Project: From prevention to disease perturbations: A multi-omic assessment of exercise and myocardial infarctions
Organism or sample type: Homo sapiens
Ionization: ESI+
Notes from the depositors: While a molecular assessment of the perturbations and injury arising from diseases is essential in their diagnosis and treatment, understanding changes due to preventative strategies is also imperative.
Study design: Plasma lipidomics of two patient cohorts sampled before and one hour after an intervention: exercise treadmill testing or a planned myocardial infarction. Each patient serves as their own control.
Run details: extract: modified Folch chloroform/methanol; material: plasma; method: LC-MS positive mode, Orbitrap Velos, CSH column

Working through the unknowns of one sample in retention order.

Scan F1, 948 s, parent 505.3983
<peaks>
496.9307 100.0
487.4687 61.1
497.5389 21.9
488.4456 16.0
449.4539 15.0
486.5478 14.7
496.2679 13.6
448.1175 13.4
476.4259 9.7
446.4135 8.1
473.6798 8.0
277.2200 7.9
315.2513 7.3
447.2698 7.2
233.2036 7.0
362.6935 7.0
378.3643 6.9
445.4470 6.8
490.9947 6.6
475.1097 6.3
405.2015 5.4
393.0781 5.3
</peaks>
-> Reads as siloxane background ion. A better scan would help confirm this. (p = 0.93)

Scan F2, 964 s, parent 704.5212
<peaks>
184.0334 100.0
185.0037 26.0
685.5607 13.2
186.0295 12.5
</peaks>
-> Best ion formula, uncertain: C38H75NO8P+. A better scan would help confirm this.

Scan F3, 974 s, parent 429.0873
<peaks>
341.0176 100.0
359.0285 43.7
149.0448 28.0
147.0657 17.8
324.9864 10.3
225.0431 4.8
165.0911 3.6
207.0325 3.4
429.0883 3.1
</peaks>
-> Reads as siloxane background ion. (p = 0.95)

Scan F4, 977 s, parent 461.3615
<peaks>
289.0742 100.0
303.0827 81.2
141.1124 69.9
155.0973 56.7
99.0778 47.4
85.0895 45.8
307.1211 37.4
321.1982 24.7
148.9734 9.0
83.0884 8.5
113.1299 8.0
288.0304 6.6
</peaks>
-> Ion formula C29H49O4+; adduct and structure open. A better scan would help confirm this. Much of the strong signal is not assigned to this ion.

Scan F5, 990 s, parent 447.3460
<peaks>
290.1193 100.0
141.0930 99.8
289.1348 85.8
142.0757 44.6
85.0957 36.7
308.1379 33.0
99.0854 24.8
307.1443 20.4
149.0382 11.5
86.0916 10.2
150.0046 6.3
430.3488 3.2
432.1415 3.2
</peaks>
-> Best ion formula, uncertain: C28H47O4+. A better scan would help confirm this. Much of the strong signal is not assigned to this ion.

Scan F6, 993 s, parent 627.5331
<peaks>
341.3049 100.0 = C21H41O3+
627.5341 40.7 = C41H71O4+ (precursor)
95.0852 30.1 = C7H11+
119.0854 22.8 = C9H11+
203.1795 20.7 = C15H23+
109.1010 17.5 = C8H13+
91.0539 17.3 = C7H7+
133.1011 17.3 = C10H13+
105.0697 16.6 = C8H9+
93.0696 10.2 = C7H9+
395.3158 10.2 = C24H43O4+
123.1168 9.9 = C9H15+
97.1009 9.2 = C7H13+
131.0855 8.5 = C10H11+
121.1010 8.2 = C9H13+
147.1168 8.1 = C11H15+
107.0853 7.1 = C8H11+
117.0697 7.1 = C9H9+
267.2680 6.2 = C18H35O+
269.2263 6.0 = C20H29+
111.1167 5.5 = C8H15+
145.1011 5.4 = C11H13+
</peaks>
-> Best ion formula, uncertain: C41H71O4+.

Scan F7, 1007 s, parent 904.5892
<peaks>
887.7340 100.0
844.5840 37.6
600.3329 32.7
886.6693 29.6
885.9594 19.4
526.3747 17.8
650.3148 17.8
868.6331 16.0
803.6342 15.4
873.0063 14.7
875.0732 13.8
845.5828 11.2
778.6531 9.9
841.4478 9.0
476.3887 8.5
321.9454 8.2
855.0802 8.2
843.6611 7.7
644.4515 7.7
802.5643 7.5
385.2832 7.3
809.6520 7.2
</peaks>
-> Best ion formula, uncertain: C47H87NO13P+. Much of the strong signal is not assigned to this ion.

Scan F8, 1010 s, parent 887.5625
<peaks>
627.5208 100.0 = C37H71O7+
626.7195 14.3
282.9411 11.1
341.2657 6.2
343.2356 6.1
802.5022 3.7
604.5182 3.7
269.1701 3.0
</peaks>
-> Probably PI 38:4, C47H83O13P, as [M+H]+. A better scan would help confirm this. (p = 0.70)

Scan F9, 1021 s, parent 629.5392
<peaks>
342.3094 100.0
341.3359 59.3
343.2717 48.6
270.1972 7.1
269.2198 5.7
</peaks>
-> Best ion formula, uncertain: C41H71O4+. What was isolated is the M+2 isotope of that ion.

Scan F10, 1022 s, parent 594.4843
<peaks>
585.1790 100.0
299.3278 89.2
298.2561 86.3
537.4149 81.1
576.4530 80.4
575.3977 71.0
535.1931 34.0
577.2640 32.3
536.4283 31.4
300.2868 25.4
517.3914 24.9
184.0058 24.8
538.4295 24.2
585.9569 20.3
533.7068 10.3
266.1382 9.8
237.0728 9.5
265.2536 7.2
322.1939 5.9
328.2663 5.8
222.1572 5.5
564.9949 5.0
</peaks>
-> Ion formula C32H69NO6P+; adduct and structure open. A better scan would help confirm this.

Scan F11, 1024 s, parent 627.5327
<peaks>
341.3047 100.0 = C21H41O3+
627.5334 40.6 = C41H71O4+ (precursor)
95.0851 29.7 = C7H11+
119.0854 23.4 = C9H11+
203.1793 20.5 = C15H23+
133.1010 19.8 = C10H13+
109.1009 19.4 = C8H13+
91.0539 18.8 = C7H7+
105.0696 16.5 = C8H9+
395.3153 11.2 = C24H43O4+
123.1167 11.1 = C9H15+
93.0695 11.0 = C7H9+
97.1008 10.7 = C7H13+
147.1168 9.0 = C11H15+
121.1009 8.9 = C9H13+
131.0853 8.3 = C10H11+
117.0695 7.1 = C9H9+
107.0853 6.8 = C8H11+
267.2677 6.2 = C18H35O+
145.1009 6.1 = C11H13+
111.1166 5.9 = C8H15+
161.1322 5.6 = C12H17+
</peaks>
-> Best ion formula, uncertain: C41H71O4+.

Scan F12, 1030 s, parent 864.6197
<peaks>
806.6151 100.0 = C44H88NO9S+
779.5010 34.4
804.6743 33.8
604.5497 17.7
805.4057 13.2
524.2516 11.3 = C23H42NO10S+
478.2752 9.1
802.6288 8.7
681.4535 8.3
828.5646 8.3
526.3804 7.7
608.3367 6.2
803.7297 6.2
819.8654 5.0
846.5659 4.6
736.7587 4.6
643.6071 3.8
525.2250 3.5
667.6095 3.2
</peaks>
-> Best ion formula, uncertain: C46H90NO11S+. A better scan would help confirm this. (p = 0.74)

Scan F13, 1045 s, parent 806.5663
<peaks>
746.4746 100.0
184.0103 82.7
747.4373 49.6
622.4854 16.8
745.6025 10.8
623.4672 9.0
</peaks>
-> Best ion formula, uncertain: C46H81NO8P+. A better scan would help confirm this. Much of the strong signal is not assigned to this ion.

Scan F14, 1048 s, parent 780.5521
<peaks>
184.0520 100.0
720.5304 31.6 = C42H75NO6P+
721.5139 23.3 = C42H74O7P+
596.5998 5.5
597.5043 3.9
719.4920 3.0
</peaks>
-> Probably PC 36:5, C44H78NO8P, as [M+H]+. (p = 0.81)

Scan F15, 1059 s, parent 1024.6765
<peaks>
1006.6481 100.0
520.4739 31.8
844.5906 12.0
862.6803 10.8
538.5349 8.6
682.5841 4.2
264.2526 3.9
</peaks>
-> Best ion formula, uncertain: C52H98NO18+. A better scan would help confirm this.

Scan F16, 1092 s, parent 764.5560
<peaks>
184.0489 100.0
623.5535 12.3 = C39H76O3P+
524.3326 10.2
584.6777 4.6
262.2198 3.1
</peaks>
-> Best ion formula, uncertain: C44H79NO7P+. Class: Glycerophospholipids. A better scan would help confirm this. (p = 0.88)

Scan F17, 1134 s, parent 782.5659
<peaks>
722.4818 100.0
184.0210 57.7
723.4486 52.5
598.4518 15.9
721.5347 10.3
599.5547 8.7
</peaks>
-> Best ion formula, uncertain: C44H81NO8P+.

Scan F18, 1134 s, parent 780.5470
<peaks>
597.4850 100.0
721.4775 63.4 = C39H71NaO8P+
146.9818 53.6 = C2H5NaO4P+
780.5507 38.2 = C42H80NNaO8P+ (precursor)
575.5035 30.7 = C37H67O4+
184.0734 26.0
465.2373 3.5
</peaks>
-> C42H80NNaO8P+; most likely C42H80NO8P as [M+Na]+. No structure assigned. Class: Glycerophospholipids. (p = 0.82)

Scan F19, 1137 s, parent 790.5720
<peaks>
184.0511 100.0
649.5654 19.8 = C41H78O3P+
550.3726 14.1
</peaks>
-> Best ion formula, uncertain: C46H81NO7P+. (p = 0.85)

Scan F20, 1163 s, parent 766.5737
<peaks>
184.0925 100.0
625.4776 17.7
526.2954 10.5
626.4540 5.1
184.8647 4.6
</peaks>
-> Best ion formula, uncertain: C44H81NO7P+. A better scan would help confirm this. Much of the strong signal is not assigned to this ion.

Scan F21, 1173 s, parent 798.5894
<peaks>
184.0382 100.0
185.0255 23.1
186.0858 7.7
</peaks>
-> Tentatively the lipid PE 40:4 (C45H82NO8P, [M+H]+). What was isolated is the M+2 isotope of that ion. (p = 0.56)

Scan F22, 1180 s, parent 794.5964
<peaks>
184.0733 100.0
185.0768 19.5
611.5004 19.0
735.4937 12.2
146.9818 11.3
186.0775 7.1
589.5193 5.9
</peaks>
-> Tentatively the lipid PC O-38:6 (C46H82NO7P, [M+H]+). What was isolated is the M+2 isotope of that ion. (p = 0.67)
